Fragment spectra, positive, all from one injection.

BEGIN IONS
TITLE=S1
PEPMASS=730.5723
339.2846 22
392.3323 100 C28H42N+
712.6509 13
END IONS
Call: Ion formula probably C41H81NO7P+. Confidence 0.82. RT 63.0 min.

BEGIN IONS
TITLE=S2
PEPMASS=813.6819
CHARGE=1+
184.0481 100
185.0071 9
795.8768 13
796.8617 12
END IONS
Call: Ion formula probably C47H94N2O6P+. RT 63.1 min.

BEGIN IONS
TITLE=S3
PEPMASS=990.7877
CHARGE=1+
532.6390 4
550.7192 3
583.5257 6
611.5900 17
630.6035 100 C38H80NO5+
972.8750 25
END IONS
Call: Ion formula probably C59H109NO8P+. This scan alone may not settle the call. Confidence 0.69. RT 66.0 min.

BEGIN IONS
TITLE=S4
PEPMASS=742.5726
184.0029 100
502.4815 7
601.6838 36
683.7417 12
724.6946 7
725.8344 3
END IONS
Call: Ion formula probably C42H81NO7P+. RT 67.3 min.

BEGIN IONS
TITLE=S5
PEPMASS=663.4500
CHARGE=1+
439.2032 13 C26H32O4P+
495.2654 100 C30H40O4P+
551.3280 72 C34H48O4P+
607.3906 20 C38H56O4P+ (loss of C4H8)
END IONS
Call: [M+H]+ of C42H63O4P, probably Tris(2,4-di-tert-butylphenyl)phosphate, CC(C)(C)c1ccc(OP(=O)(Oc2ccc(C(C)(C)C)cc2C(C)(C)C)Oc2ccc(C(C)(C)C)cc2C(C)(C)C)c(C(C)(C)C)c1. Confidence 0.80. RT 64.9 min.
Chance of each structure for C42H63O4P [M+H]+: Tris(2,4-di-tert-butylphenyl)phosphate, CC(C)(C)c1ccc(OP(=O)(Oc2ccc(C(C)(C)C)cc2C(C)(C)C)Oc2ccc(C(C)(C)C)cc2C(C)(C)C)c(C(C)(C)C)c1 (0.80); tris(3,5-ditert-butylphenyl) phosphate, CC(C)(C)c1cc(OP(=O)(Oc2cc(C(C)(C)C)cc(C(C)(C)C)c2)Oc2cc(C(C)(C)C)cc(C(C)(C)C)c2)cc(C(C)(C)C)c1 (0.04); other (0.16)

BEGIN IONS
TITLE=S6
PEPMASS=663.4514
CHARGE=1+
439.2030 12 C26H32O4P+
495.2651 100 C30H40O4P+
551.3276 74 C34H48O4P+
607.3900 22 C38H56O4P+ (loss of C4H8)
END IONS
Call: [M+H]+ of C42H63O4P, probably Tris(2,4-di-tert-butylphenyl)phosphate, CC(C)(C)c1ccc(OP(=O)(Oc2ccc(C(C)(C)C)cc2C(C)(C)C)Oc2ccc(C(C)(C)C)cc2C(C)(C)C)c(C(C)(C)C)c1. Likely class: Organic phosphoric acids and derivatives. Confidence 0.80. RT 63.1 min.
Chance of each structure for C42H63O4P [M+H]+: Tris(2,4-di-tert-butylphenyl)phosphate, CC(C)(C)c1ccc(OP(=O)(Oc2ccc(C(C)(C)C)cc2C(C)(C)C)Oc2ccc(C(C)(C)C)cc2C(C)(C)C)c(C(C)(C)C)c1 (0.80); tris(3,5-ditert-butylphenyl) phosphate, CC(C)(C)c1cc(OP(=O)(Oc2cc(C(C)(C)C)cc(C(C)(C)C)c2)Oc2cc(C(C)(C)C)cc(C(C)(C)C)c2)cc(C(C)(C)C)c1 (0.04); other (0.16)

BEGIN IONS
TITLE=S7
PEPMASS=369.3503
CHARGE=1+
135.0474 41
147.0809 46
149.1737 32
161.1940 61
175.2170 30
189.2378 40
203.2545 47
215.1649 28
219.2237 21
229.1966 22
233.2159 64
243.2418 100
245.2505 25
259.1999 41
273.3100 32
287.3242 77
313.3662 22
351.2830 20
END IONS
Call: The ion is C27H45+. This scan alone may not settle the call. Much of the strong signal is not assigned to this ion. RT 66.8 min.

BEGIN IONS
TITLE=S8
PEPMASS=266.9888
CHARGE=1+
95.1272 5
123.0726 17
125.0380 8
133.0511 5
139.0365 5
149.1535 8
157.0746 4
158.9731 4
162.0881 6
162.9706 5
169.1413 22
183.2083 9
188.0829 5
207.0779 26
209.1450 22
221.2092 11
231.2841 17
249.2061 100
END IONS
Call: Likely inorganic or metal-containing ion. This scan alone may not settle the call. Confidence 0.78. RT 66.5 min.

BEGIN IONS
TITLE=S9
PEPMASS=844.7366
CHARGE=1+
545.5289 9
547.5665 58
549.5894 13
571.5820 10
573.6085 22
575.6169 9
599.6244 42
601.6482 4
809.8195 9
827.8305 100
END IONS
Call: Ion formula probably C53H98NO6+. RT 69.1 min.

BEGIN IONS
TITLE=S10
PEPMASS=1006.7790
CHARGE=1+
91.0539 7 C7H7+
93.0696 4 C7H9+
95.0852 11 C7H11+
97.1011 4 C7H13+
105.0697 5 C8H9+
109.1011 7 C8H13+
119.0854 9 C9H11+
133.1012 6 C10H13+
147.1168 4
203.1793 14 C15H23+
267.2684 4 C18H35O+
282.2791 100 C18H36NO+
310.3107 6 C20H40NO+
313.2733 5 C19H37O3+
341.3047 77 C21H41O3+
395.3152 6 C24H43O4+
599.5029 6 C39H67O4+
627.5341 88 C41H71O4+
END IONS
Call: Ion formula probably C59H109NO9P+. Confidence 0.68. RT 65.0 min.
Chance of each structure for C59H108NO9P [M+H]+: CCCCCC=CCC=CCC=CCC=CCCCC(=O)OC(COC(=O)CCCCCCCCCCCCCCCCC)COP(=O)(O)OCCNC(=O)CCCCCCCCCCCCCCC (0.25); CCCCCC=CCC=CCC=CCC=CCCCC(=O)OCC(COP(=O)(O)OCCNC(=O)CCCCCCCCCCCCCCC)OC(=O)CCCCCCCCCCCCCCCCC (0.20); other (0.55)

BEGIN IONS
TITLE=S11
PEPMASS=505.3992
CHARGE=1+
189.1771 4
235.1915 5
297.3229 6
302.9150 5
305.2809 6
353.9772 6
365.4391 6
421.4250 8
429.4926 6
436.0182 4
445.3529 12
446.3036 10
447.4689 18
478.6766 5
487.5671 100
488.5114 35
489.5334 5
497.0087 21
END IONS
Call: Ion formula probably C30H53N2O4+. This scan alone may not settle the call. Much of the strong signal is not assigned to this ion. RT 64.6 min.

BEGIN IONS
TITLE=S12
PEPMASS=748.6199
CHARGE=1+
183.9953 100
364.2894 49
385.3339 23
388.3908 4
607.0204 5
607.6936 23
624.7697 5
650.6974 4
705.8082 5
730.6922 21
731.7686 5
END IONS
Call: Ion formula probably C42H87NO7P+. RT 68.5 min.

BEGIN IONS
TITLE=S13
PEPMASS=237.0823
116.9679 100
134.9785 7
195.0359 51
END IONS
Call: Likely calcium adduct ion: CaC8H21O3S+. Confidence 0.93. RT 67.4 min.

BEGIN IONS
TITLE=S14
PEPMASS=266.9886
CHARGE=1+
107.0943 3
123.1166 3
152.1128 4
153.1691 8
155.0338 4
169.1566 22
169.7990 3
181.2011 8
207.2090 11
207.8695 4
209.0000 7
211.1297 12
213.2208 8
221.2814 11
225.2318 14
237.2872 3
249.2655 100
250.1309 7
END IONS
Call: Likely inorganic or metal-containing ion. This scan alone may not settle the call. Confidence 0.78. RT 64.9 min.

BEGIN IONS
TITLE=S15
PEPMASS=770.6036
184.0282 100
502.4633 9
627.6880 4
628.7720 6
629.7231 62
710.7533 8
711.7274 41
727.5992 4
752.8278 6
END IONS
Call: Ion formula probably C44H85NO7P+. Much of the strong signal is not assigned to this ion. RT 65.9 min.

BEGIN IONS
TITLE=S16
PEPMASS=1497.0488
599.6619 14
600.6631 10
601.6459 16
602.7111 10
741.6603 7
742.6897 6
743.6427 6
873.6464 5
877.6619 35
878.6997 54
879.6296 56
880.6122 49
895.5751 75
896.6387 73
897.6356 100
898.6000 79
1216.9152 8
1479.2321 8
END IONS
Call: Ion formula probably C83H152NO17P2+. Much of the strong signal is not assigned to this ion. RT 65.3 min.

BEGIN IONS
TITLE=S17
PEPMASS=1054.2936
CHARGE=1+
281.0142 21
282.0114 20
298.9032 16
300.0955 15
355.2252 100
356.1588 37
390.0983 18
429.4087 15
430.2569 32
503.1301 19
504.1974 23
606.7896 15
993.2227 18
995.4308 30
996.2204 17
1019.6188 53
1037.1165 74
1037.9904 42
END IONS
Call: Likely siloxane background ion. This scan alone may not settle the call. Confidence 0.93. RT 68.4 min.

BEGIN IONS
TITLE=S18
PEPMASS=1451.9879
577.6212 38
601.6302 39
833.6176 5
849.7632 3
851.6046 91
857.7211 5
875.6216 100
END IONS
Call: Ion formula probably C79H146NaO17P2+. This ion alone may not settle the call. Much of the strong signal is not assigned to this ion. RT 66.5 min.

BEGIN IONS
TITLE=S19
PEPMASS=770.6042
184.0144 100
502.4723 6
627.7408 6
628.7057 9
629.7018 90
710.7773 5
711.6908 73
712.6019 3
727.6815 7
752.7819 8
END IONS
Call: Ion formula probably C44H85NO7P+. Much of the strong signal is not assigned to this ion. RT 66.9 min.

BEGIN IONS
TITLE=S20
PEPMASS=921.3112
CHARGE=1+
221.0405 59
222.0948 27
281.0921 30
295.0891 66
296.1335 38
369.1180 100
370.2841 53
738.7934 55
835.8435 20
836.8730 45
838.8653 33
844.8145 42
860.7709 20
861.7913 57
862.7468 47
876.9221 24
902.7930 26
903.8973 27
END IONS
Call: Likely siloxane background ion. This scan alone may not settle the call. Confidence 0.93. RT 67.5 min.

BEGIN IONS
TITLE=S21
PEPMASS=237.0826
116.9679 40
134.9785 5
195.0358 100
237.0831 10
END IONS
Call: Likely calcium adduct ion: CaC8H21O3S+. Confidence 0.93. RT 68.4 min.

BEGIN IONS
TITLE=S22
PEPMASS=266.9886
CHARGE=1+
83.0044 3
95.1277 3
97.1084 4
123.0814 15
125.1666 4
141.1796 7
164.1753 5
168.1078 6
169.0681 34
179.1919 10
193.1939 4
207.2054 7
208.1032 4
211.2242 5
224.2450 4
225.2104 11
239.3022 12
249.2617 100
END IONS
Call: Likely inorganic or metal-containing ion. This scan alone may not settle the call. Confidence 0.78. RT 68.8 min.

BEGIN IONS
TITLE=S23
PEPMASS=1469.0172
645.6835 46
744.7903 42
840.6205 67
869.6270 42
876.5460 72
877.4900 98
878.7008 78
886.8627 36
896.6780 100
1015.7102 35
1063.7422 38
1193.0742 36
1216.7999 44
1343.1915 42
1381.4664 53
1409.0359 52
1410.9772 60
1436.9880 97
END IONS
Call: Ion formula probably C81H148NO17P2+. Much of the strong signal is not assigned to this ion. RT 66.3 min.

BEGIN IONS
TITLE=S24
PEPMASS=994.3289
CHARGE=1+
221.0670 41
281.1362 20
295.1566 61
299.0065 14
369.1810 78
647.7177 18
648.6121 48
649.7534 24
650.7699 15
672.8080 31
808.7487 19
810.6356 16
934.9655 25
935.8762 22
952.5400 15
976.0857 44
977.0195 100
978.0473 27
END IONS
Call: Likely siloxane background ion. This scan alone may not settle the call. Confidence 0.93. RT 68.4 min.

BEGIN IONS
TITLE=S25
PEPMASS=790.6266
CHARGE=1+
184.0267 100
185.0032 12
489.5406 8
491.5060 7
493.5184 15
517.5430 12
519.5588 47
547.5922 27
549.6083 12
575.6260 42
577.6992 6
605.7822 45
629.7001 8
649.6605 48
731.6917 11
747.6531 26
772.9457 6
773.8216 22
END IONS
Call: Ion formula probably C44H89NO8P+. This scan alone may not settle the call. RT 68.2 min.

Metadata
Species: Papio anubis
Acquired on: LTQ Orbitrap Velos (Thermo Scientific)
Preparation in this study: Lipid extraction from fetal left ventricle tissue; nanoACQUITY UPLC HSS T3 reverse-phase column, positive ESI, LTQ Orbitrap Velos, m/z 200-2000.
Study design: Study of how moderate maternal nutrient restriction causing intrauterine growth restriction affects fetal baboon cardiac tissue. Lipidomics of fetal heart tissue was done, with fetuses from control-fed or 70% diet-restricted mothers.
Material: fetal cardiac tissue
Study: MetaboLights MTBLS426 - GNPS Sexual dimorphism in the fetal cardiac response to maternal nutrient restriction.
